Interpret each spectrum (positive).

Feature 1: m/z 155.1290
[58.0653,0.64] C3H8N+ (loss of C4H7N3);[69.0447,0.24] C3H5N2+ (loss of C4H10N2);[70.0651,0.15] C4H8N+ (loss of C3H7N3);[71.0602,0.08] C3H7N2+ (loss of C4H8N2);[72.0443,0.08];[72.0807,0.22] C4H10N+ (loss of C3H5N3);[83.0602,0.13] C4H7N2+ (loss of C3H8N2);[85.0759,0.12] C4H9N2+ (loss of C3H6N2);[86.0962,0.09] C5H12N+ (loss of C2H3N3);[95.0603,0.10] C5H7N2+ (loss of C2H8N2);[96.0805,0.08] C6H10N+ (loss of CH5N3);[97.0759,0.25] C5H9N2+ (loss of C2H6N2);[98.0474,0.14];[98.0963,0.09] C6H12N+ (loss of CH3N3);[109.0279,0.07];[109.0759,0.10] C6H9N2+ (loss of CH6N2);[110.0711,0.57] C5H8N3+ (loss of C2H7N);[111.0916,0.25] C6H11N2+ (loss of CH4N2);[112.0869,0.40] C5H10N3+ (loss of C2H5N);[113.0709,0.11];[113.1070,0.11] C6H13N2+ (loss of CH2N2);[114.0911,1.00];[114.1023,0.45] C5H12N3+ (loss of C2H3N);[127.0388,0.23];[137.0231,0.38];[138.1021,0.22] C7H12N3+ (loss of NH3);[139.0740,0.17];[155.1288,0.84] C7H15N4+ (precursor)
Call: The ion is C7H15N4+. (p = 0.99). tR 10.3 min.

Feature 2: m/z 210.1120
[56.0495,0.03];[57.0701,1.00] C4H9+;[69.0698,0.03];[69.9422,0.06];[70.0650,0.08] C4H8N+;[85.0647,0.15] C5H9O+;[88.0755,0.09] C4H10NO+;[89.0593,0.03];[91.0542,0.04];[124.0868,0.03];[128.0341,0.13] C5H6NO3+ (loss of C6H10);[129.0178,0.02];[140.0341,0.13] C6H6NO3+ (loss of C5H10);[152.0702,0.06] C8H10NO2+ (loss of C3H6O);[156.0655,0.08] C7H10NO3+ (loss of C4H6);[170.0807,0.36] C8H12NO3+ (loss of C3H4);[170.0961,0.40];[170.1178,0.04];[171.0855,0.03];[171.0993,0.09];[171.1489,0.09];[194.0808,0.05] C10H12NO3+ (loss of CH4);[195.1231,0.03]
Call: Best ion formula, uncertain: C11H16NO3+. (p = 0.64). tR 10.3 min.

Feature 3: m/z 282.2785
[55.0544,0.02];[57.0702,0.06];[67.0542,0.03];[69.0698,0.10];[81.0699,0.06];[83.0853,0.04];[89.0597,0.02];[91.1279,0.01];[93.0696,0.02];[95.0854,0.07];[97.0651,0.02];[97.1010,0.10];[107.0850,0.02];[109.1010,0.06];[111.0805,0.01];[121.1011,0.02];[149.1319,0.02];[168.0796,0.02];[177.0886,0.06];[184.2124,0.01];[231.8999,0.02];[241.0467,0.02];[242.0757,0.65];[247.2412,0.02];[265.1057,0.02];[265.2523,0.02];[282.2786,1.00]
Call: The ion is C18H36NO+. tR 10.3 min.

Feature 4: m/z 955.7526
[67.0542,0.05] C5H7+;[69.0698,0.04] C5H9+;[71.0854,0.02] C5H11+;[79.0542,0.02] C6H7+;[81.0698,0.07] C6H9+;[83.0854,0.04] C6H11+;[93.0698,0.02] C7H9+;[95.0853,0.07] C7H11+;[97.1009,0.03] C7H13+;[107.0854,0.02] C8H11+;[109.1010,0.05] C8H13+;[121.1012,0.03] C9H13+;[123.1166,0.02] C9H15+;[135.1167,0.02] C10H15+;[149.1324,0.02] C11H17+;[263.2372,0.01] C18H31O+;[282.2784,0.02];[306.2782,0.06];[307.2834,0.01];[353.2292,0.23] C18H34NaO5+;[354.2323,0.02];[551.4993,0.02] C33H68NaO4+;[603.5324,0.01];[657.5060,0.01];[672.4836,0.02];[673.4990,0.25] C39H70NaO7+;[674.5029,0.06];[955.7536,1.00] C57H104NaO9+ (precursor)
Call: Best ion formula, uncertain: C57H104NaO9+. tR 10.3 min.

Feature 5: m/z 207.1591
[57.0337,0.05] C3H5O+;[59.0494,0.20] C3H7O+;[73.0647,1.00] C4H9O+;[101.0596,0.02];[108.0440,0.02];[115.9640,0.18];[116.0528,0.04];[120.0805,0.09];[125.0816,0.02];[131.1065,0.05] C7H15O2+ (loss of C3H8O2);[133.0645,0.05];[133.9746,0.08];[135.0440,0.09];[137.0819,0.02];[147.0810,0.02];[156.9904,0.09];[161.0955,0.02];[165.1132,0.03];[166.0493,0.05];[166.0860,0.05];[166.1087,0.02];[189.0372,0.06]
Call: Likely formula C10H22O4 ([M+H]+, ion C10H23O4+). (p = 0.85). tR 10.3 min.

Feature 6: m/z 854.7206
[67.0543,0.64] C5H7+;[69.0698,0.09] C5H9+;[79.0541,0.06] C6H7+;[81.0698,1.00] C6H9+;[83.0853,0.10] C6H11+;[93.0698,0.11] C7H9+;[95.0854,0.87] C7H11+;[97.1009,0.07] C7H13+;[107.0856,0.09] C8H11+;[109.1011,0.59] C8H13+;[119.0853,0.06] C9H11+;[121.1011,0.13] C9H13+;[123.1167,0.49] C9H15+;[133.1007,0.07] C10H13+;[135.1164,0.10] C10H15+;[137.1323,0.22] C10H17+;[145.1010,0.06] C11H13+;[147.1163,0.07] C11H15+;[149.1320,0.07] C11H17+;[151.1475,0.07] C11H19+;[161.1320,0.07] C12H17+;[173.1323,0.10] C13H17+;[187.1482,0.07] C14H19+;[209.1532,0.06] C13H21O2+;[223.1690,0.06] C14H23O2+;[243.2103,0.07] C18H27+;[261.2209,0.08] C18H29O+;[279.2313,0.62] C18H31O2+
Call: Likely formula C54H92O6 ([M+NH4]+, ion C54H96NO6+). Likely class: Glycerolipids. This scan alone may not settle the call. (p = 0.88). tR 10.4 min.

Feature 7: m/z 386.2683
[95.0854,0.06] C7H11+;[109.1011,0.02];[119.0854,0.06] C9H11+;[121.1010,0.04];[135.1166,0.04];[145.1008,0.03];[147.1167,0.04];[170.1172,0.47] C9H16NO2+;[171.1206,0.03];[173.1322,0.28] C13H17+;[174.1353,0.02];[175.1479,0.10] C13H19+;[182.1172,0.06] C10H16NO2+;[187.1479,0.02];[189.1634,0.07] C14H21+;[191.1792,0.15] C14H23+;[196.0964,0.09] C10H14NO3+;[196.1330,0.27] C11H18NO2+;[199.1479,0.08] C15H19+;[210.1484,0.03];[214.1070,1.00];[215.1103,0.06];[217.1584,0.03];[311.1877,0.05];[358.2734,0.04] C23H36NO2+ (loss of CO);[368.2576,0.54] C24H34NO2+ (loss of H2O);[369.2610,0.09];[386.2680,0.80] C24H36NO3+ (precursor)
Call: Likely formula C24H35NO3 ([M+H]+, ion C24H36NO3+). (p = 0.92). tR 10.4 min.

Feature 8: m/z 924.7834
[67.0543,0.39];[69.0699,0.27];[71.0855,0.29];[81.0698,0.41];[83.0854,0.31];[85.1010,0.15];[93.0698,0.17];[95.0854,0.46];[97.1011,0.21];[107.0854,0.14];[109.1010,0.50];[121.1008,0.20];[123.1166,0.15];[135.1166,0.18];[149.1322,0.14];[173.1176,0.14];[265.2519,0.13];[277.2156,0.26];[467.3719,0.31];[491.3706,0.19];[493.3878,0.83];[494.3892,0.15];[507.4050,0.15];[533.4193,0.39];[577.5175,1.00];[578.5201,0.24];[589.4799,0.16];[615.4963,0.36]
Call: By mass alone: 173.1176 C9H17O3+, 149.1322 C11H17+, 135.1166 C10H15+, 123.1166 C9H15+, 121.1008 C9H13+, 109.1010 C8H13+, 107.0854 C8H11+, 97.1011 C7H13+, 95.0854 C7H11+, 93.0698 C7H9+, 85.1010 C6H13+, 83.0854 C6H11+, 81.0698 C6H9+, 71.0855 C5H11+, 69.0699 C5H9+, 67.0543 C5H7+. tR 10.4 min.

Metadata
Acquired on: Q Exactive
Run type: blank
Method: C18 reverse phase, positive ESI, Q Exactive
Project: Chemical and Genetic Fungal Diversity
Keywords: LCMS, ALTERNARIA
